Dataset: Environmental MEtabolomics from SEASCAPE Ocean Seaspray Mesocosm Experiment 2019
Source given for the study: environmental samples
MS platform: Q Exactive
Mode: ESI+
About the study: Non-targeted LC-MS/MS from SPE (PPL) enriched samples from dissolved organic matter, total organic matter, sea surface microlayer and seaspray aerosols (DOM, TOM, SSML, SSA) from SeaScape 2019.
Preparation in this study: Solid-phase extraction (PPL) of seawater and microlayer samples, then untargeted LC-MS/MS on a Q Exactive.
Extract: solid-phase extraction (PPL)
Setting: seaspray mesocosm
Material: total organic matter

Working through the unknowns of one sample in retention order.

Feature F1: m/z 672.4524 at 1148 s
50-100%:
73.065 [C4H9O+],145.086 [C7H13O3+]
5-20%:
87.044 [C4H7O2+],184.073
0-5%:
146.089,74.068,85.065,59.049
Best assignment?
Likely formula C32H62O13 ([M+NH4]+, ion C32H66NO13+). Confidence 0.88.

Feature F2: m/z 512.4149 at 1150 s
50-100%:
89.059 [C4H9O2+],133.086 [C6H13O3+]
5-20%:
177.112 [C8H17O4+],107.070 [C4H11O3+]
0-5%:
87.044,85.101,327.204,504.011,71.085,283.176
Identity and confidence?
Tentatively Dodecylheptaglycol, CCCCCCCCCCCCOCCOCCOCCOCCOCCOCCOCCO or a related isomer (C26H54O8, [M+NH4]+). Likely class: Organooxygen compounds. Confidence 0.68.
Candidates for C26H54O8 [M+NH4]+, with the chance of each: 68% Dodecylheptaglycol, CCCCCCCCCCCCOCCOCCOCCOCCOCCOCCOCCO; 32% other

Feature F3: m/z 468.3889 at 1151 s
50-100%:
89.059,133.086
5-20%:
177.112,283.175 [C12H27O7+],107.070 [C4H11O3+]
0-5%:
239.150 [C10H23O6+],195.123 [C8H19O5+],71.085,151.097,85.101,117.055,87.044,57.069,184.073
Best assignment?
Likely formula C24H50O7 ([M+NH4]+, ion C24H54NO7+). Likely class: Organooxygen compounds. Confidence 0.83.
Candidates for C24H50O7 [M+NH4]+, with the chance of each: 38% Hexaethylene glycol monododecyl ether, CCCCCCCCCCCCOCCOCCOCCOCCOCCOCCO; 5% CCCCCCCCCCC(C)OCCOCCOCCOCCOCCOCCO (in silico); 57% other

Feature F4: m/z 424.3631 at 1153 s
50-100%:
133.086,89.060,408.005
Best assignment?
Likely Laureth-5, CCCCCCCCCCCCOCCOCCOCCOCCOCCO or a close isomer (C22H46O6, [M+NH4]+). Confidence 0.82.
Candidates for C22H46O6 [M+NH4]+, with the chance of each: 29% Laureth-5, CCCCCCCCCCCCOCCOCCOCCOCCOCCO; 3% CCCCCCCOCCOCCOCCOCCOCCOCCCCC; 68% other

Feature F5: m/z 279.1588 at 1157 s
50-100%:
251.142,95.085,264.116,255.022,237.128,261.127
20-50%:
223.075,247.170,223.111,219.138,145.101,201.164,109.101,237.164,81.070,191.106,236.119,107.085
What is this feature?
Best ion formula, uncertain: C16H23O4+.

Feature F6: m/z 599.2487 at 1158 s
50-100%:
555.259 [C32H35N4O5+],115.086 [C5H11N2O+]
20-50%:
505.221,324.326,537.250 [C32H33N4O4+],511.271 [C31H35N4O3+]
5-20%:
527.267,70.065 [C4H8N+],116.070 [C5H10NO2+],479.246 [C32H33NO3+•],555.189 [C30H27N4O7+],324.253,325.330,342.339,161.095,483.283,404.202 [C29H26NO+],121.101 [C9H13+]
What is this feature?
Likely formula C33H34N4O7 ([M+H]+, ion C33H35N4O7+). Likely class: Tetrapyrroles and derivatives. A better scan would help confirm this. Confidence 0.89.

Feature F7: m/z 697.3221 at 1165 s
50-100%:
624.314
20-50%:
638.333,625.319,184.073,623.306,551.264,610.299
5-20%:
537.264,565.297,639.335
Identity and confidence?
Mass differences fit C6H10O4 to 551.264. Formula candidates: C33H54NaO12S+ (score 0.49, explains 100%).

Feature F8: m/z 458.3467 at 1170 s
50-100%:
121.065 [C8H9O+],89.059,165.091 [C10H13O2+]
20-50%:
247.206 [C17H27O+],133.086,71.085 [C5H11+],291.231,85.101 [C6H13+]
5-20%:
147.080 [C10H11O+],209.116 [C12H17O3+],315.181 [C16H27O6+],149.096 [C10H13O+],57.069 [C4H9+],93.070 [C7H9+],107.070 [C4H11O3+]
0-5%:
87.044 [C4H7O2+],91.054 [C7H7+],177.112
Annotation?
Tentatively CCCCCCCCCc1ccc(OCCOCCOCCOCCOCCO)cc1 or a related isomer (C25H44O6, [M+NH4]+). Likely class: Benzene and substituted derivatives. Confidence 0.51.
Candidates for C25H44O6 [M+NH4]+, with the chance of each: 17% CCCCCCCCCc1ccc(OCCOCCOCCOCCOCCO)cc1; 13% CCCCCCC(C)(C)c1ccc(OCCOCCOCCOCCOCCO)cc1; 70% other

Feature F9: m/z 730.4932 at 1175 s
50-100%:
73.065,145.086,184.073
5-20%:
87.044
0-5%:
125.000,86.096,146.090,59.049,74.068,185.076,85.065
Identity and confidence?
Small ions: 145.086 C7H13O3+, 87.044 C4H7O2+, 73.065 C4H9O+.

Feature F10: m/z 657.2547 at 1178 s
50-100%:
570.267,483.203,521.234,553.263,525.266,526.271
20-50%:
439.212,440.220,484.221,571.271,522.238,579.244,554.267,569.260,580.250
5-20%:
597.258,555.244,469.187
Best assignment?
Ion formula C35H37N4O9+; adduct and structure open. A better scan would help confirm this.

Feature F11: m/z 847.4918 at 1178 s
50-100%:
416.252 [C21H35N3NaO4+],525.304
5-20%:
380.195 [C20H27N3NaO3+],563.336,184.074 [C10H8N4+•],426.236,702.416,636.396,104.107 [C5H14NO+],451.274,352.202 [C21H26N3O2+],345.180,674.413
0-5%:
417.259,253.131 [C14H18N2NaO+],317.184 [C16H26N2NaO3+],241.129,444.252 [C29H34NO3+]
Best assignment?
Likely formula C44H68N6O9 ([M+Na]+, ion C44H68N6NaO9+). A better scan would help confirm this. Confidence 0.75.

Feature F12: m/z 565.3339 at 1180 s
50-100%:
199.058 [C7H12NaO5+],155.032 [C5H8NaO4+],227.089 [C9H16NaO5+],315.141 [C13H24NaO7+]
20-50%:
453.209 [C21H34NaO9+],216.061,243.084 [C9H16NaO6+]
Annotation?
Likely formula C29H50O9 ([M+Na]+, ion C29H50NaO9+). A better scan would help confirm this. Confidence 0.80.

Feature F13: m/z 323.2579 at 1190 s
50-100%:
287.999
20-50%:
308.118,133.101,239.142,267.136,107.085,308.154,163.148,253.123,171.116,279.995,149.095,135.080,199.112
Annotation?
Best ion formula, uncertain: C20H35O3+.

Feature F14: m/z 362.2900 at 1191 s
50-100%:
117.054 [C5H9O3+]
5-20%:
97.101 [C7H13+],351.022,83.085 [C6H11+],107.070 [C4H11O3+],111.117 [C8H15+],61.027,336.972,357.831,103.039 [C4H7O3+],284.093,326.010,301.106,215.777,164.921,204.763,222.224
Identity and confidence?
Best ion formula, uncertain: C19H40NO5+. A better scan would help confirm this. Confidence 0.79.

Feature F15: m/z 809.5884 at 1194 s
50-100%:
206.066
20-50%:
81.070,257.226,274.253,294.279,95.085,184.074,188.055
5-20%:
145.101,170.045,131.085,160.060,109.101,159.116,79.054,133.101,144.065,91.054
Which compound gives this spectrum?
Small ions: 170.045 C7H8NO4+, 160.060 C6H10NO4+, 145.101 C11H13+, 144.065 C6H10NO3+, 133.101 C10H13+, 131.085 C10H11+, 109.101 C8H13+, 95.085 C7H11+, 91.054 C7H7+, 81.070 C6H9+, 79.054 C6H7+.

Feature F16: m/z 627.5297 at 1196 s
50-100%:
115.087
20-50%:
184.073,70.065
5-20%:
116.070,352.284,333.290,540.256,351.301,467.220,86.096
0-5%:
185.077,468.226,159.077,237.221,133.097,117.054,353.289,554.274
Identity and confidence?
Small ions: 116.070 C5H10NO2+, 115.087 C5H11N2O+, 86.096 C5H12N+, 70.065 C4H8N+. Possible markers: 70.065 (proline immonium).

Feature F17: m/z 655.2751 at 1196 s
50-100%:
568.267
20-50%:
509.229 [C28H33N2O7+],495.239
5-20%:
524.276 [C32H36N4O3+•],539.244,521.214 [C28H31N3O7+•],466.276,465.273,520.254,519.248 [C30H35N2O6+],497.228 [C27H33N2O7+],551.280,568.193,523.285,496.254,133.100,205.830,288.966
What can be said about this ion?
Best ion formula, uncertain: C36H39N4O8+. Likely class: Tetrapyrroles and derivatives. Confidence 0.73.

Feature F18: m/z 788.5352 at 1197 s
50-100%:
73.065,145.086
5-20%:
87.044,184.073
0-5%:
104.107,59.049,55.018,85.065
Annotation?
Small ions: 145.086 C7H13O3+, 87.044 C4H7O2+, 73.065 C4H9O+.

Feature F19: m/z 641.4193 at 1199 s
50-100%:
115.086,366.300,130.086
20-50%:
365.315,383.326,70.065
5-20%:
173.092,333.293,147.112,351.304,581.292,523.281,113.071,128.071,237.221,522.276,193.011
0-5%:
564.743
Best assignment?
Small ions: 173.092 C7H13N2O3+, 147.112 C6H15N2O2+, 130.086 C6H12NO2+, 128.071 C6H10NO2+, 115.086 C5H11N2O+, 113.071 C5H9N2O+, 70.065 C4H8N+. Possible markers: 70.065 (proline immonium).

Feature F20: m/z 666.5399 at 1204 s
50-100%:
115.086 [C5H11N2O+],116.070 [C5H10NO2+]
20-50%:
70.065 [C4H8N+],133.097 [C5H13N2O2+],172.108 [C7H14N3O2+],237.221 [C16H29O+]
5-20%:
266.248 [C17H32NO+],190.118 [C7H16N3O3+],355.294,127.086 [C6H11N2O+],173.092 [C7H13N2O3+],294.244
0-5%:
426.339,135.116 [C10H15+],408.327,121.101,369.314,155.081
Best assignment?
Best ion formula, uncertain: C38H72N3O6+. Confidence 0.61.

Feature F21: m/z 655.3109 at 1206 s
50-100%:
568.267,551.265 [C33H35N4O4+],481.223,496.244 [C27H34N3O6+],495.238,582.301,523.278 [C30H39N2O6+]
20-50%:
533.253,519.236 [C31H35O7+],482.228,569.270,115.086 [C5H11N2O+],595.283,524.278 [C34H38NO4+],567.280 [C30H39N4O7+],552.267,611.327,553.245 [C32H33N4O5+]
Best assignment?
Best ion formula, uncertain: C37H43N4O7+. Confidence 0.56.

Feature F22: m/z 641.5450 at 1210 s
50-100%:
115.086 [C5H11N2O+]
20-50%:
70.065 [C4H8N+]
5-20%:
116.070 [C5H10NO2+],366.299 [C22H40NO3+],365.315 [C22H41N2O2+],347.305 [C22H39N2O+],184.073,203.143 [C14H19O+],157.101 [C12H13+],121.101 [C9H13+],133.100 [C10H13+],119.085 [C9H11+],522.262,537.288,161.096 [C11H13O+],109.101 [C8H13+],523.283
0-5%:
159.076 [C6H11N2O3+]
Which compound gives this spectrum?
Likely formula C37H72N2O6 ([M+H]+, ion C37H73N2O6+). Likely class: Carboxylic acids and derivatives. Confidence 0.84.
Candidates for C37H72N2O6 [M+H]+, with the chance of each: 12% CC(C)CCCCCCCCCCCC(CC(=O)NC(CCCN)C(=O)O)OC(=O)CC(O)CCCCCCCCCC(C)C (in silico); 4% CC(C)CCCCCCCCCCCC(O)CC(=O)NC(CCCN)C(=O)OC(CCCCCCCCCC(C)C)CC(=O)O (in silico); 84% other

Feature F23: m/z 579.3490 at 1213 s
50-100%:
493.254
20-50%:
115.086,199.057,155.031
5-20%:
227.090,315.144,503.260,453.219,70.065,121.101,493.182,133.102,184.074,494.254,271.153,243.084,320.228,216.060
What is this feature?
Small ions: 121.101 C9H13+, 115.086 C5H11N2O+, 70.065 C4H8N+.

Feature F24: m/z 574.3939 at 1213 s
50-100%:
117.054 [C5H9O3+]
20-50%:
247.206 [C17H27O+]
5-20%:
291.232 [C19H31O2+],71.085 [C5H11+],121.065 [C8H9O+],59.049 [C3H7O+],85.101 [C6H13+],334.241,87.044 [C4H7O2+],165.091 [C10H13O2+],147.080 [C10H11O+]
0-5%:
161.081 [C7H13O4+],191.142,89.059,149.095,135.080,57.069,124.006
What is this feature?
Tentatively CCCCCCCCCc1ccc(OCCOCCOCCOCCOCCOCCOCC(=O)OC)cc1 or a related isomer (C30H52O9, [M+NH4]+). Likely class: Phenol ethers. Confidence 0.53.
Candidates for C30H52O9 [M+NH4]+, with the chance of each: 41% CCCCCCCCCc1ccc(OCCOCCOCCOCCOCCOCCOCC(=O)OC)cc1; 19% CCCCCCCCCc1ccc(OCCOCCOCCOCCOCCOCCOCCC(=O)O)cc1; 40% other

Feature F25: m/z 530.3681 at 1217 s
50-100%:
117.054 [C5H9O3+]
20-50%:
247.206 [C17H27O+]
5-20%:
121.065 [C8H9O+],71.085 [C5H11+],291.232 [C19H31O2+],85.101 [C6H13+],59.049 [C3H7O+],165.091 [C10H13O2+]
0-5%:
87.044 [C4H7O2+],147.081 [C10H11O+],161.081 [C7H13O4+],135.080,149.096,89.060
Annotation?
Tentatively CCCCCCCCCc1ccc(OCCOCCOCCOCCOCCOCC(=O)OC)cc1 or a related isomer (C28H48O8, [M+NH4]+). Confidence 0.51.
Candidates for C28H48O8 [M+NH4]+, with the chance of each: 27% CCCCCCCCCc1ccc(OCCOCCOCCOCCOCCOCC(=O)OC)cc1; 9% CCCCCCC(C)(C)c1ccc(OCCOCCOCCOCCOCCOCC(=O)OC)cc1 (in silico); 64% other
